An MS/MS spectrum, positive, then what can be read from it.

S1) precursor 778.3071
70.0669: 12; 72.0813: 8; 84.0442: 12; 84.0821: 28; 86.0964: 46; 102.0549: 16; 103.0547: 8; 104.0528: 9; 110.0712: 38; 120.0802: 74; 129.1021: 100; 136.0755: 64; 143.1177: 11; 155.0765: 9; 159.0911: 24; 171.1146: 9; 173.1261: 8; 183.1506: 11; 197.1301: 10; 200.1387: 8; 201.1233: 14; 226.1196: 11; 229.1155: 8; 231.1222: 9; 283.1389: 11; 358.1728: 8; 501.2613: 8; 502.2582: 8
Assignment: Fragments with one fitting formula: 143.1177 C7H15N2O+, 110.0712 C5H8N3+, 103.0547 C8H7+, 102.0549 C4H8NO2+, 86.0964 C5H12N+, 84.0442 C4H6NO+, 72.0813 C4H10N+. Commonly read as 110.0712 (histidine immonium), 86.0964 (leucine or isoleucine immonium), though other structures fit. Formula: undetermined. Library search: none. Observed at 4.4 min.

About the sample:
Sample origin: Homo sapiens
Mass spectrometer: impact
Study design: Metabolomics of intestinal biopsies from people with inflammatory bowel disease (IBD), sampled at several time points. Runs include blanks, solvent tests, standard mixes and a pooled QC alongside the biopsy samples.
Material: intestinal biopsy
Clinical group: inflammatory bowel disease
Repository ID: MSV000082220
